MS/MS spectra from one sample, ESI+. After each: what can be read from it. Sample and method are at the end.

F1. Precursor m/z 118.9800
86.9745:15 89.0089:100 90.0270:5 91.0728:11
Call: Reads as inorganic or metal-containing ion. This scan alone may not settle the call. RT 585 s.

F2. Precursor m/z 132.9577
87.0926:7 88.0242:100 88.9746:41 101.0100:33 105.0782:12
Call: Reads as inorganic or metal-containing ion. This scan alone may not settle the call. RT 585 s.

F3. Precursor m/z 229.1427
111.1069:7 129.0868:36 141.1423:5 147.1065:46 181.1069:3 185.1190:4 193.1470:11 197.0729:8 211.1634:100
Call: Best ion formula, uncertain: C12H21O4+. This scan alone may not settle the call. Some main peaks are unassigned, so the spectrum may be mixed. RT 585 s.

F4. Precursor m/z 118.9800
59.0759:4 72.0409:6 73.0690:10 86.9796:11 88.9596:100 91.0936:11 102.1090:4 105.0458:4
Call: Reads as inorganic or metal-containing ion. This scan alone may not settle the call. RT 586 s.

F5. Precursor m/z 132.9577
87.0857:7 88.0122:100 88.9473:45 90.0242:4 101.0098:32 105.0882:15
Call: Reads as inorganic or metal-containing ion. This scan alone may not settle the call. RT 586 s.

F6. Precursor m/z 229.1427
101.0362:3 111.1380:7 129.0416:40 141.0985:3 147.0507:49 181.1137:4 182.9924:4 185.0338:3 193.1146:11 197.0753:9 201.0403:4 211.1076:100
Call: Best ion formula, uncertain: C12H21O4+. This scan alone may not settle the call. Some main peaks are unassigned, so the spectrum may be mixed. RT 586 s.

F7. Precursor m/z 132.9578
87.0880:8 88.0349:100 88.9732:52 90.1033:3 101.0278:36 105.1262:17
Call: Reads as inorganic or metal-containing ion. This scan alone may not settle the call. RT 587 s.

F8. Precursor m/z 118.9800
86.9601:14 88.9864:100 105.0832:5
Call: Reads as inorganic or metal-containing ion. This scan alone may not settle the call. RT 587 s.

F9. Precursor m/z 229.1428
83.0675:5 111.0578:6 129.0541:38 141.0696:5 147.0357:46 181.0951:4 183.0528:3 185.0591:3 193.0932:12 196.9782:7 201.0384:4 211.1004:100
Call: Best ion formula, uncertain: C12H21O4+. This scan alone may not settle the call. Some main peaks are unassigned, so the spectrum may be mixed. RT 588 s.

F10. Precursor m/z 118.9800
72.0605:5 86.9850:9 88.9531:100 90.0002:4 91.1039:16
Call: Reads as inorganic or metal-containing ion. This scan alone may not settle the call. RT 588 s.

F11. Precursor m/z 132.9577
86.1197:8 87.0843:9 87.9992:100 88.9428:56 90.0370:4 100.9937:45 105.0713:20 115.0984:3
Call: Reads as inorganic or metal-containing ion. This scan alone may not settle the call. RT 588 s.

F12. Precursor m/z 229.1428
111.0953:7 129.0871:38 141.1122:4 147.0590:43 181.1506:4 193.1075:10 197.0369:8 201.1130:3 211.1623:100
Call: Ion formula C12H21O4+; adduct and structure open. This scan alone may not settle the call. Some main peaks are unassigned, so the spectrum may be mixed. RT 589 s.

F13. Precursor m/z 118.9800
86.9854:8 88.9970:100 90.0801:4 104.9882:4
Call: Reads as inorganic or metal-containing ion. This scan alone may not settle the call. RT 589 s.

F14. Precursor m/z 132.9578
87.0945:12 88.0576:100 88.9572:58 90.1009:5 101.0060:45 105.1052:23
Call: Reads as inorganic or metal-containing ion. This scan alone may not settle the call. RT 590 s.

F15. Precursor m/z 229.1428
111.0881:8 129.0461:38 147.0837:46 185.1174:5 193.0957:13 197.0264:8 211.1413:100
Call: Best ion formula, uncertain: C12H21O4+. This scan alone may not settle the call. Some main peaks are unassigned, so the spectrum may be mixed. RT 590 s.

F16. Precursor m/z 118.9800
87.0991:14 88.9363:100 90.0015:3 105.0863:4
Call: Reads as inorganic or metal-containing ion. This scan alone may not settle the call. RT 590 s.

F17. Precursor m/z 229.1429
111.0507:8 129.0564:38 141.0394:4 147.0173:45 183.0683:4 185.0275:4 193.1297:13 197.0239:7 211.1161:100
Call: Best ion formula, uncertain: C12H21O4+. This scan alone may not settle the call. Some main peaks are unassigned, so the spectrum may be mixed. RT 591 s.

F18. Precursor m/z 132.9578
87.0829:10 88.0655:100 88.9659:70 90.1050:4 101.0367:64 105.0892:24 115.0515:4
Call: Reads as inorganic or metal-containing ion. This scan alone may not settle the call. RT 591 s.

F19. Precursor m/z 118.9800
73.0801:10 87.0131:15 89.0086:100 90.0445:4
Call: Reads as inorganic or metal-containing ion. This scan alone may not settle the call. RT 591 s.

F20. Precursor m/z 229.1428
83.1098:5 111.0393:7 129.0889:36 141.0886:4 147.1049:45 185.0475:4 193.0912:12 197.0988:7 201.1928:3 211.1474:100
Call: Best ion formula, uncertain: C12H21O4+. This scan alone may not settle the call. Some main peaks are unassigned, so the spectrum may be mixed. RT 592 s.

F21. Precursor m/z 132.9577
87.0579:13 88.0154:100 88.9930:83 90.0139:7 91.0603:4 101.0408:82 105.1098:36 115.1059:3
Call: Reads as inorganic or metal-containing ion. This scan alone may not settle the call. RT 592 s.

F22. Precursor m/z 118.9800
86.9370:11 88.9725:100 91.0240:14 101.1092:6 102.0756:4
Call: Reads as inorganic or metal-containing ion. This scan alone may not settle the call. RT 592 s.

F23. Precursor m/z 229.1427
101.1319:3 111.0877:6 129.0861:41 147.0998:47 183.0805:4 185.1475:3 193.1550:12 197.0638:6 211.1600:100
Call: Best ion formula, uncertain: C12H21O4+. This scan alone may not settle the call. Some main peaks are unassigned, so the spectrum may be mixed. RT 593 s.

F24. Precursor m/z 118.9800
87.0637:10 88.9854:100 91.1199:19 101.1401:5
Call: Reads as inorganic or metal-containing ion. This scan alone may not settle the call. RT 594 s.

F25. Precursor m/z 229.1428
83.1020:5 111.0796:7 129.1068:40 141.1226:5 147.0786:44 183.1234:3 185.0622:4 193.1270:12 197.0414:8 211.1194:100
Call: Best ion formula, uncertain: C12H21O4+. This scan alone may not settle the call. Some main peaks are unassigned, so the spectrum may be mixed. RT 594 s.

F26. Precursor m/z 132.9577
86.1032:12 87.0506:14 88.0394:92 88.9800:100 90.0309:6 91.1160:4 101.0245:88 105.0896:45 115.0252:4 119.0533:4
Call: Reads as inorganic or metal-containing ion. This scan alone may not settle the call. RT 594 s.

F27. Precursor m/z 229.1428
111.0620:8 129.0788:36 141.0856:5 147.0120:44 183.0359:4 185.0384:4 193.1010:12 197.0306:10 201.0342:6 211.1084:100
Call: Ion formula C12H21O4+; adduct and structure open. This scan alone may not settle the call. Some main peaks are unassigned, so the spectrum may be mixed. RT 595 s.

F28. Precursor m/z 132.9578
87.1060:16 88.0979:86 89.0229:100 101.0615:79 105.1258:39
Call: Reads as inorganic or metal-containing ion. This scan alone may not settle the call. RT 595 s.

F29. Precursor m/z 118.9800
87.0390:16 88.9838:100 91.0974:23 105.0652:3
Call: Reads as inorganic or metal-containing ion. This scan alone may not settle the call. RT 596 s.

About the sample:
Acquired on: LTQ Orbitrap Velos (Thermo Scientific)
Run type: pooled QC
Project: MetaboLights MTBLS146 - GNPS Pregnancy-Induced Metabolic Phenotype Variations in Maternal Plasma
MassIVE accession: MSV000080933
